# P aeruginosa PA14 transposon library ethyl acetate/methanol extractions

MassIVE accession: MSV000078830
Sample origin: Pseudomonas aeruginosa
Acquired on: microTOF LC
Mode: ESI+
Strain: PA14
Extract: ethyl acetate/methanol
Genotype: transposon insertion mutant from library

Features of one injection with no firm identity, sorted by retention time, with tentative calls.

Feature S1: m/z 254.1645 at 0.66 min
[243.1027, 45]
[237.1472, 54]
[195.1139, 999] (C10H15N2O2+ (loss of CH5N3))
[194.1360, 101]
[186.1138, 50]
[168.1116, 75] (C8H14N3O+ (loss of C3H6N2O))
[167.1256, 132]
[166.1367, 60]
[165.0679, 47]
[151.0955, 61]
[125.0729, 198]
[122.1067, 48]
[116.0631, 58]
[98.0621, 61]
Assignment: Ion formula probably C11H20N5O2+. A better scan would help confirm this. (p = 0.62).
Ranked candidates for C11H19N5O2 [M+H]+: Verpacamide A, NC(N)=NCCCC1NC(=O)C2CCCN2C1=O, p=0.21; not listed, p=0.79

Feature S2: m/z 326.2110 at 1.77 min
[214.1228, 287] (C14H16NO+)
[213.1242, 999] (C10H17N2O3+)
[211.1365, 70]
[183.1523, 133]
[172.0434, 145]
[165.1336, 75]
[140.0698, 72] (C7H10NO2+)
[129.0992, 77]
[126.0613, 68]
[116.0729, 136]
[98.0584, 106] (C5H8NO+)
[86.0962, 95] (C5H12N+)
[84.0714, 79]
[70.0635, 298] (C4H8N+)
Assignment: C16H28N3O4+; most likely C16H27N3O4 as [M+H]+. No structure assigned. A better scan would help confirm this. (p = 0.70).
Ranked candidates for C16H27N3O4 [M+H]+: Ile-Pro-Pro, CCC(C)C(N)C(=O)N1CCCC1C(=O)N1CCCC1C(=O)O, p=0.27; Leu-Pro-Pro, CC(C)CC(N)C(=O)N1CCCC1C(=O)N1CCCC1C(=O)O, p=0.24; not listed, p=0.49

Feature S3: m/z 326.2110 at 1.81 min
[283.1802, 44]
[265.1881, 44] (C15H25N2O2+ (loss of CH3NO2))
[244.1281, 52] (C10H18N3O4+ (loss of C6H10))
[229.1676, 43]
[214.1358, 72]
[213.1244, 999] (C10H17N2O3+)
[184.1544, 59]
[183.1484, 83] (C10H19N2O+)
[172.0437, 47]
[125.9828, 66] (C4NO4+)
[116.0740, 140]
[86.0466, 43]
[74.0571, 45]
[70.0647, 116] (C4H8N+)
Assignment: C16H28N3O4+; most likely C16H27N3O4 as [M+H]+. No structure assigned. A better scan would help confirm this. (p = 0.71).
Ranked candidates for C16H27N3O4 [M+H]+: Ile-Pro-Pro, CCC(C)C(N)C(=O)N1CCCC1C(=O)N1CCCC1C(=O)O, p=0.27; Leu-Pro-Pro, CC(C)CC(N)C(=O)N1CCCC1C(=O)N1CCCC1C(=O)O, p=0.25; not listed, p=0.48

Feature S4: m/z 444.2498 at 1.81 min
[244.1335, 150] (C15H18NO2+)
[231.1139, 85] (C13H15N2O2+)
[230.1149, 999]
[215.1428, 731] (C15H19O+)
[214.1261, 88]
[213.0898, 177] (C14H13O2+)
[212.1011, 99]
[202.1196, 97] (C8H16N3O3+)
[185.1617, 114]
[185.0920, 202] (C8H13N2O3+)
[184.1081, 143] (C8H14N3O2+)
[157.0967, 110] (C7H13N2O2+)
[140.0717, 309] (C7H10NO2+)
[70.0662, 101] (C4H8N+)
Assignment: C19H34N5O7+; most likely C19H33N5O7 as [M+H]+. No structure assigned. (p = 0.87).
Ranked candidates for C19H33N5O7 [M+H]+: CC(C)C(NC(=O)C1CCCN1C(=O)C(NC(=O)C(N)CCC(N)=O)C(C)O)C(=O)O (in silico), p=0.14; CC(C)C(NC(=O)C1CCCN1C(=O)C(CCC(N)=O)NC(=O)C(N)C(C)O)C(=O)O (in silico), p=0.03; not listed, p=0.83

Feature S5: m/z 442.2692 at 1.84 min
[244.1311, 172] (C10H18N3O4+)
[231.1175, 96]
[230.1150, 999]
[215.1419, 215] (C15H19O+)
[213.0901, 290] (C14H13O2+)
[185.1651, 168] (C10H21N2O+)
[185.0928, 97] (C8H13N2O3+)
[184.1112, 66] (C13H14N+)
[169.1301, 77]
[147.0766, 79] (C5H11N2O3+)
[140.0719, 75] (C7H10NO2+)
[133.0650, 81] (C9H9O+)
[86.0964, 114] (C5H12N+)
[70.0657, 106] (C4H8N+)
Assignment: C20H36N5O6+; most likely C20H35N5O6 as [M+H]+. No structure assigned. (p = 0.83)

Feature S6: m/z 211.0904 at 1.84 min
[211.0885, 916] (precursor)
[197.0684, 147]
[196.0654, 439]
[184.0913, 126]
[183.0915, 320]
[181.0771, 67]
[169.0757, 172]
[168.0710, 999]
[162.1011, 40]
[155.0783, 37]
[138.1306, 44]
[110.0729, 122]
[95.0687, 42]
[70.0647, 53] (C4H8N+)
Assignment: Ion formula probably C10H15N2OS+. Another ion of the same compound would help confirm this. (p = 0.90)

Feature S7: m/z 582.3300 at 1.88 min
[368.1927, 91]
[351.1628, 187]
[344.2320, 60]
[343.2267, 329]
[341.1459, 79] (C14H21N4O6+)
[325.2313, 72]
[257.1544, 60]
[240.1332, 576] (C11H18N3O3+)
[226.1541, 102] (C11H20N3O2+)
[225.1230, 65] (C11H17N2O3+)
[216.1403, 129] (C14H18NO+)
[215.1406, 999]
[129.1031, 684] (C6H13N2O+)
[84.0833, 102]
Assignment: C26H44N7O8+; most likely C26H43N7O8 as [M+H]+. No structure assigned. A better scan would help confirm this. (p = 0.88)

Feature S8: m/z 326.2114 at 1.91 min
[266.8608, 45]
[214.1227, 75] (C14H16NO+)
[213.1256, 999]
[199.0790, 43]
[166.0612, 54] (C7H8N3O2+)
[152.0369, 42]
[150.0629, 45]
[120.0378, 43]
[119.0760, 49]
[116.0731, 94]
[97.0673, 42]
[87.0959, 42]
[86.0946, 114] (C5H12N+)
[70.0676, 127]
Assignment: C16H28N3O4+; most likely C16H27N3O4 as [M+H]+. No structure assigned. A better scan would help confirm this. (p = 0.79).
Ranked candidates for C16H27N3O4 [M+H]+: Ile-Pro-Pro, CCC(C)C(N)C(=O)N1CCCC1C(=O)N1CCCC1C(=O)O, p=0.25; Leu-Pro-Pro, CC(C)CC(N)C(=O)N1CCCC1C(=O)N1CCCC1C(=O)O, p=0.24; not listed, p=0.51

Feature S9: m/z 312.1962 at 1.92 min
[286.1147, 86]
[235.1149, 132]
[218.1109, 72] (C8H16N3O4+ (loss of C7H10))
[214.1265, 121]
[213.1254, 999]
[212.9107, 94]
[169.1295, 64]
[166.0764, 99]
[156.0794, 64] (C11H10N+)
[137.0311, 72]
[120.1076, 105]
[110.0738, 89]
[84.0765, 78]
[70.0644, 161] (C4H8N+)
Assignment: Tentatively Val-pro-pro, CC(C)C(N)C(=O)N1CCCC1C(=O)N1CCCC1C(=O)O or a related isomer (C15H25N3O4, [M+H]+). A better scan would help confirm this. (p = 0.61).
Ranked candidates for C15H25N3O4 [M+H]+: Val-pro-pro, CC(C)C(N)C(=O)N1CCCC1C(=O)N1CCCC1C(=O)O, p=0.31; CCCC(N)C(=O)N1CCCC1C(=O)N1CCCC1C(=O)O (in silico), p=0.04; not listed, p=0.65

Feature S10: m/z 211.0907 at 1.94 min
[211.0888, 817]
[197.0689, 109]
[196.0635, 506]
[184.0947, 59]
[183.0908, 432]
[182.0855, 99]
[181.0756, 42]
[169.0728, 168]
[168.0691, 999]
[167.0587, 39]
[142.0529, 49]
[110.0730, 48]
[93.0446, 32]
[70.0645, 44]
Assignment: The ion is C10H15N2OS+. Another ion of the same compound would help confirm this. Some main peaks are unassigned, so the spectrum may be mixed.

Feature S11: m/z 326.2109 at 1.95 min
[217.1144, 70]
[215.1560, 63] (C14H19N2+)
[214.1307, 237]
[213.1245, 999] (C10H17N2O3+)
[208.1093, 70]
[190.0296, 61]
[183.1566, 63]
[167.1543, 109] (C10H19N2+)
[146.0228, 65]
[126.0492, 70]
[116.0750, 229]
[87.1019, 63]
[86.0922, 80]
[70.0626, 120]
Assignment: C16H28N3O4+; most likely C16H27N3O4 as [M+H]+. No structure assigned. A better scan would help confirm this. (p = 0.79).
Ranked candidates for C16H27N3O4 [M+H]+: Ile-Pro-Pro, CCC(C)C(N)C(=O)N1CCCC1C(=O)N1CCCC1C(=O)O, p=0.29; Leu-Pro-Pro, CC(C)CC(N)C(=O)N1CCCC1C(=O)N1CCCC1C(=O)O, p=0.28; not listed, p=0.43

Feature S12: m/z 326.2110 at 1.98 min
[266.1434, 68]
[256.1426, 76] (C15H18N3O+ (loss of CH10O3))
[244.1774, 83]
[215.1414, 163]
[213.1257, 999]
[211.1457, 95] (C11H19N2O2+)
[199.1064, 70] (C9H15N2O3+)
[190.0348, 91]
[183.1490, 107] (C10H19N2O+)
[182.0927, 68] (C8H12N3O2+)
[175.1168, 101]
[116.0726, 180]
[86.0937, 93]
[70.0656, 281] (C4H8N+)
Assignment: Ion formula probably C16H28N3O4+. A better scan would help confirm this. (p = 0.76).
Ranked candidates for C16H27N3O4 [M+H]+: Ile-Pro-Pro, CCC(C)C(N)C(=O)N1CCCC1C(=O)N1CCCC1C(=O)O, p=0.24; Leu-Pro-Pro, CC(C)CC(N)C(=O)N1CCCC1C(=O)N1CCCC1C(=O)O, p=0.22; not listed, p=0.54

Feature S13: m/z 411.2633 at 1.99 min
[297.1079, 41]
[245.1344, 39]
[244.1306, 479] (C10H18N3O4+)
[227.1033, 86] (C10H15N2O4+)
[226.1187, 35]
[214.1252, 159]
[213.1237, 999] (C10H17N2O3+)
[197.1291, 61] (C10H17N2O2+)
[171.1452, 46]
[154.0954, 38]
[147.0757, 149] (C5H11N2O3+)
[143.1199, 66]
[116.0722, 99] (C5H10NO2+)
[104.0522, 44]
Assignment: Tentatively CC(C)C(N)C(=O)NC(C(=O)N1CCCC1C(=O)N1CCCC1C(=O)O)C(C)C or a related isomer (C20H34N4O5, [M+H]+). Class: Polypeptides. A better scan would help confirm this. (p = 0.63).
Ranked candidates for C20H34N4O5 [M+H]+: CC(C)C(N)C(=O)NC(C(=O)N1CCCC1C(=O)N1CCCC1C(=O)O)C(C)C, p=0.63; not listed, p=0.37

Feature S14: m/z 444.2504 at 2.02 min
[245.1317, 116]
[244.1302, 999] (C10H18N3O4+)
[231.0994, 355]
[230.1131, 134] (C9H16N3O4+)
[227.0993, 144] (C5H15N4O6+)
[226.1156, 70] (C5H16N5O5+)
[212.1021, 85] (C9H14N3O3+)
[209.1221, 76] (C6H17N4O4+)
[185.0842, 80]
[173.1304, 301]
[154.0557, 70]
[147.0757, 217] (C5H11N2O3+)
[116.0700, 63] (C5H10NO2+)
[70.0645, 123] (C4H8N+)
Assignment: C19H34N5O7+; most likely C19H33N5O7 as [M+H]+. No structure assigned. A better scan would help confirm this. (p = 0.86).
Ranked candidates for C19H33N5O7 [M+H]+: CC(C)C(NC(=O)C(N)C(C)O)C(=O)N1CCCC1C(=O)NC(CCC(N)=O)C(=O)O (in silico), p=0.06; CCC(C)C(NC(=O)C(N)CO)C(=O)N1CCCC1C(=O)NC(CCC(N)=O)C(=O)O (in silico), p=0.04; not listed, p=0.90

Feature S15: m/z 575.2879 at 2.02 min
[575.2802, 174] (precursor)
[428.2077, 535]
[341.1810, 149]
[332.1644, 146]
[331.1659, 358]
[314.1318, 129]
[245.1305, 227]
[234.1098, 169]
[226.1257, 245]
[217.1332, 999] (C13H17N2O+)
[216.0965, 156]
[215.1374, 255]
[187.1090, 232] (C8H15N2O3+)
[120.0790, 220] (C8H10N+)
Assignment: Likely NC(=O)CCC(NC(=O)C1CCCN1C(=O)C1CCCN1C(=O)C(N)Cc1ccccc1)C(=O)NC(CO)C(=O)O or a close isomer (C27H38N6O8, [M+H]+). Class: Polypeptides. A better scan would help confirm this. (p = 0.70).
Ranked candidates for C27H38N6O8 [M+H]+: NC(=O)CCC(NC(=O)C1CCCN1C(=O)C1CCCN1C(=O)C(N)Cc1ccccc1)C(=O)NC(CO)C(=O)O, p=0.70; not listed, p=0.30

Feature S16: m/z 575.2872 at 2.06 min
[429.2145, 288]
[428.2094, 999]
[342.1663, 125]
[331.1609, 252]
[323.1766, 149]
[245.1281, 592] (C14H17N2O2+)
[244.1272, 244]
[234.1083, 122] (C8H16N3O5+)
[226.1151, 335] (C5H16N5O5+)
[217.1300, 661] (C8H17N4O3+)
[198.1217, 246]
[145.0923, 116]
[129.0990, 122]
[120.0818, 324] (C8H10N+)
Assignment: Tentatively NC(=O)CCC(NC(=O)C1CCCN1C(=O)C1CCCN1C(=O)C(N)Cc1ccccc1)C(=O)NC(CO)C(=O)O or a related isomer (C27H38N6O8, [M+H]+). Class: Polypeptides. A better scan would help confirm this. (p = 0.63).
Ranked candidates for C27H38N6O8 [M+H]+: NC(=O)CCC(NC(=O)C1CCCN1C(=O)C1CCCN1C(=O)C(N)Cc1ccccc1)C(=O)NC(CO)C(=O)O, p=0.63; not listed, p=0.37

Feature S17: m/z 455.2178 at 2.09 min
[339.1125, 73] (C17H15N4O4+)
[263.1056, 40]
[245.1246, 170] (C9H17N4O4+)
[230.1042, 38]
[227.0975, 111] (C5H15N4O6+)
[216.1422, 202]
[215.1392, 999] (C10H19N2O3+)
[211.1415, 38]
[182.0756, 38]
[167.0861, 54] (C13H11+)
[148.0635, 58]
[113.0685, 40]
[102.0561, 44] (C4H8NO2+)
[70.0678, 59]
Assignment: C20H31N4O8+; most likely C20H30N4O8 as [M+H]+. No structure assigned. A better scan would help confirm this. (p = 0.84).
Ranked candidates for C20H30N4O8 [M+H]+: CC(C)C(NC(=O)C1CCCN1C(=O)C(CCC(=O)O)NC(=O)C1CCC(=O)N1)C(=O)O (in silico), p=0.13; not listed, p=0.87

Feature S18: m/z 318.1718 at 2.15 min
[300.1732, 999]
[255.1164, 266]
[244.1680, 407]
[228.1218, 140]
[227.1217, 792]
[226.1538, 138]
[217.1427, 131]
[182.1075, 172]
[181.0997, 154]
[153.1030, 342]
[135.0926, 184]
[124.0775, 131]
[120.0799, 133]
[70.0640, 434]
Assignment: Ion formula probably C18H24NO4+. A better scan would help confirm this. Some main peaks are unassigned, so the spectrum may be mixed.

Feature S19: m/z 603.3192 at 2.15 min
[603.3140, 100] (precursor)
[504.2385, 34]
[407.1930, 89]
[360.1890, 64]
[261.1272, 78] (C19H17O+)
[245.1319, 109]
[244.1306, 999]
[234.1284, 38]
[233.1316, 85] (C18H17+)
[227.1015, 35]
[197.1305, 140]
[169.1333, 92] (C9H17N2O+)
[147.0772, 106] (C5H11N2O3+)
[136.0773, 36]
Assignment: Likely CC(C)C(N)C(=O)N1CCCC1C(=O)NC(Cc1ccc(O)cc1)C(=O)N1CCCC1C(=O)NC(CCC(N)=O)C(=O)O or a close isomer (C29H42N6O8, [M+H]+). Class: Polypeptides. (p = 0.78).
Ranked candidates for C29H42N6O8 [M+H]+: CC(C)C(N)C(=O)N1CCCC1C(=O)NC(Cc1ccc(O)cc1)C(=O)N1CCCC1C(=O)NC(CCC(N)=O)C(=O)O, p=0.78; not listed, p=0.22

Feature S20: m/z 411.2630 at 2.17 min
[361.6591, 71]
[348.2346, 51]
[312.1847, 52]
[275.1084, 44]
[274.1156, 45]
[214.1324, 139]
[213.1263, 999] (C15H17O+)
[207.1273, 48]
[171.1472, 185] (C9H19N2O+)
[170.1345, 42]
[139.1212, 55] (C8H15N2+)
[120.0765, 48] (C3H10N3O2+)
[116.0762, 69]
[72.0795, 44] (C4H10N+)
Assignment: Tentatively CC(C)C(N)C(=O)NC(C(=O)N1CCCC1C(=O)N1CCCC1C(=O)O)C(C)C or a related isomer (C20H34N4O5, [M+H]+). A better scan would help confirm this. (p = 0.59).
Ranked candidates for C20H34N4O5 [M+H]+: CC(C)C(N)C(=O)NC(C(=O)N1CCCC1C(=O)N1CCCC1C(=O)O)C(C)C, p=0.59; not listed, p=0.41

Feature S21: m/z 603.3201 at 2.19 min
[603.3126, 49] (precursor)
[504.2516, 47]
[407.1934, 55]
[360.1928, 73]
[261.1242, 66]
[245.1326, 106]
[244.1313, 999]
[233.1295, 45] (C13H17N2O2+)
[227.1047, 74]
[197.1303, 156]
[169.1339, 76] (C9H17N2O+)
[147.0773, 122] (C5H11N2O3+)
[136.0764, 41] (C8H10NO+)
[70.0664, 37]
Assignment: Likely CC(C)C(N)C(=O)N1CCCC1C(=O)NC(Cc1ccc(O)cc1)C(=O)N1CCCC1C(=O)NC(CCC(N)=O)C(=O)O or a close isomer (C29H42N6O8, [M+H]+). Class: Polypeptides. (p = 0.78).
Ranked candidates for C29H42N6O8 [M+H]+: CC(C)C(N)C(=O)N1CCCC1C(=O)NC(Cc1ccc(O)cc1)C(=O)N1CCCC1C(=O)NC(CCC(N)=O)C(=O)O, p=0.78; not listed, p=0.22

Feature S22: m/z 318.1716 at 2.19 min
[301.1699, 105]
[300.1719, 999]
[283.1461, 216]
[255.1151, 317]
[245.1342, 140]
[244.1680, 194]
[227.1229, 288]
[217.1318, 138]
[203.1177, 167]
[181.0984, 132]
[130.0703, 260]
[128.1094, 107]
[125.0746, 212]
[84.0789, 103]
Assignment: Ion formula probably C18H24NO4+. A better scan would help confirm this. Some main peaks are unassigned, so the spectrum may be mixed.

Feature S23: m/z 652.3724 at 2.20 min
[634.3522, 174] (C30H48N7O8+ (loss of H2O))
[427.2551, 75]
[339.2004, 146]
[322.1785, 224]
[321.1904, 89]
[315.1791, 132]
[314.1729, 999]
[276.1668, 112] (C10H22N5O4+)
[226.1169, 98]
[218.1213, 68]
[217.1213, 282]
[209.0960, 102] (C15H13O+)
[208.1082, 263] (C10H14N3O2+)
[181.0982, 140] (C9H13N2O2+)
Assignment: C30H50N7O9+; most likely C30H49N7O9 as [M+H]+. No structure assigned. Class: Polypeptides. (p = 0.87).
Ranked candidates for C30H49N7O9 [M+H]+: CC(C)CC(NC(=O)C1CCCN1C(=O)C(N)CCC(N)=O)C(=O)N1CCCC1C(=O)N1CCCC1C(=O)NC(C(=O)O)C(C)O (in silico), p=0.13; not listed, p=0.87

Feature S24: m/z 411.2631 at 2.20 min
[309.0924, 93]
[294.1657, 91]
[253.1328, 105]
[225.9852, 91]
[215.1475, 108]
[214.1252, 120] (C14H16NO+)
[213.1258, 999]
[199.1519, 99]
[169.1303, 93]
[168.0792, 93] (C12H10N+)
[155.0813, 105] (C7H11N2O2+)
[110.0730, 187]
[86.0940, 134]
[72.0796, 190] (C4H10N+)
Assignment: Tentatively CC(C)C(N)C(=O)NC(C(=O)N1CCCC1C(=O)N1CCCC1C(=O)O)C(C)C or a related isomer (C20H34N4O5, [M+H]+). A better scan would help confirm this. (p = 0.60).
Ranked candidates for C20H34N4O5 [M+H]+: CC(C)C(N)C(=O)NC(C(=O)N1CCCC1C(=O)N1CCCC1C(=O)O)C(C)C, p=0.60; not listed, p=0.40

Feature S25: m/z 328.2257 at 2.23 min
[276.1767, 102]
[268.1128, 93]
[230.1576, 91]
[229.1562, 999] (C11H21N2O3+ (loss of C5H9NO))
[219.0918, 89]
[215.1416, 264]
[213.1238, 246] (C10H17N2O3+)
[185.1678, 102]
[183.1418, 95]
[169.1301, 132]
[129.1067, 128]
[116.0725, 100]
[86.0986, 152]
[70.0647, 382] (C4H8N+)
Assignment: Ion formula probably C16H30N3O4+. (p = 0.65).
Ranked candidates for C16H29N3O4 [M+H]+: Diprotin B, CC(C)CC(NC(=O)C1CCCN1C(=O)C(N)C(C)C)C(=O)O, p=0.21; CCC(C)C(NC(=O)C1CCCN1C(=O)C(N)C(C)C)C(=O)O, p=0.11; Val-Ile-Pro, CCC(C)C(NC(=O)C(N)C(C)C)C(=O)N1CCCC1C(=O)O, p=0.03; Ile-Pro-Val, CCC(C)C(N)C(=O)N1CCCC1C(=O)NC(C(=O)O)C(C)C, p=0.03; not listed, p=0.62

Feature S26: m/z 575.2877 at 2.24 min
[428.2147, 999]
[331.1661, 575]
[323.1756, 212]
[314.1446, 316] (C12H20N5O5+)
[245.1308, 590]
[244.1318, 366]
[234.1126, 312] (C13H16NO3+)
[229.1497, 228]
[226.1221, 444] (C15H16NO+)
[217.1388, 887] (C7H17N6O2+)
[215.1380, 262] (C10H19N2O3+)
[213.1287, 255]
[198.1277, 440] (C14H16N+)
[120.0834, 208]
Assignment: Tentatively NC(=O)CCC(NC(=O)C1CCCN1C(=O)C1CCCN1C(=O)C(N)Cc1ccccc1)C(=O)NC(CO)C(=O)O or a related isomer (C27H38N6O8, [M+H]+). Class: Polypeptides. A better scan would help confirm this. (p = 0.67).
Ranked candidates for C27H38N6O8 [M+H]+: NC(=O)CCC(NC(=O)C1CCCN1C(=O)C1CCCN1C(=O)C(N)Cc1ccccc1)C(=O)NC(CO)C(=O)O, p=0.67; not listed, p=0.33

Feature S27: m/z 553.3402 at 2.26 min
[440.2512, 29]
[344.1933, 21]
[343.1996, 28]
[310.2165, 66] (C21H28NO+)
[245.1309, 84]
[244.1304, 999]
[227.1040, 52]
[212.1500, 46]
[211.1447, 246] (C11H19N2O2+)
[197.1263, 26]
[183.1515, 99]
[169.1368, 35]
[147.0786, 115]
[130.0476, 29]
Assignment: Tentatively CC(C)CC(N)C(=O)N1CCCC1C(=O)NC(C(=O)N1CCCC1C(=O)NC(CCC(N)=O)C(=O)O)C(C)C or a related isomer (C26H44N6O7, [M+H]+). (p = 0.54).
Ranked candidates for C26H44N6O7 [M+H]+: CC(C)CC(N)C(=O)N1CCCC1C(=O)NC(C(=O)N1CCCC1C(=O)NC(CCC(N)=O)C(=O)O)C(C)C, p=0.54; CCC(C)C(N)C(=O)N1CCCC1C(=O)NC(C(=O)N1CCCC1C(=O)NC(CCC(N)=O)C(=O)O)C(C)C (in silico), p=0.07; not listed, p=0.39

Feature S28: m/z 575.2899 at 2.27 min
[428.2171, 999]
[382.1969, 125]
[350.2081, 118]
[332.1617, 208]
[331.1635, 538]
[314.1581, 150]
[245.1299, 239]
[234.1103, 135]
[226.1203, 526]
[217.1300, 584] (C8H17N4O3+)
[216.0965, 111]
[213.1325, 121]
[209.0949, 198] (C15H13O+)
[120.0796, 523] (C8H10N+)
Assignment: Tentatively NC(=O)CCC(NC(=O)C1CCCN1C(=O)C1CCCN1C(=O)C(N)Cc1ccccc1)C(=O)NC(CO)C(=O)O or a related isomer (C27H38N6O8, [M+H]+). A better scan would help confirm this. (p = 0.52).
Ranked candidates for C27H38N6O8 [M+H]+: NC(=O)CCC(NC(=O)C1CCCN1C(=O)C1CCCN1C(=O)C(N)Cc1ccccc1)C(=O)NC(CO)C(=O)O, p=0.52; not listed, p=0.48

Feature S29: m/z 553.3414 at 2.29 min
[553.3339, 37] (precursor)
[343.1992, 26]
[310.2134, 42]
[245.1337, 106]
[244.1320, 999]
[227.1041, 47]
[212.1496, 30]
[211.1449, 233] (C11H19N2O2+)
[197.1303, 21]
[183.1506, 137] (C10H19N2O+)
[169.1337, 28]
[147.0786, 169]
[130.0521, 23]
[70.0650, 27]
Assignment: Tentatively CC(C)CC(N)C(=O)N1CCCC1C(=O)NC(C(=O)N1CCCC1C(=O)NC(CCC(N)=O)C(=O)O)C(C)C or a related isomer (C26H44N6O7, [M+H]+). (p = 0.54).
Ranked candidates for C26H44N6O7 [M+H]+: CC(C)CC(N)C(=O)N1CCCC1C(=O)NC(C(=O)N1CCCC1C(=O)NC(CCC(N)=O)C(=O)O)C(C)C, p=0.54; CCC(C)C(N)C(=O)N1CCCC1C(=O)NC(C(=O)N1CCCC1C(=O)NC(CCC(N)=O)C(=O)O)C(C)C (in silico), p=0.07; not listed, p=0.39
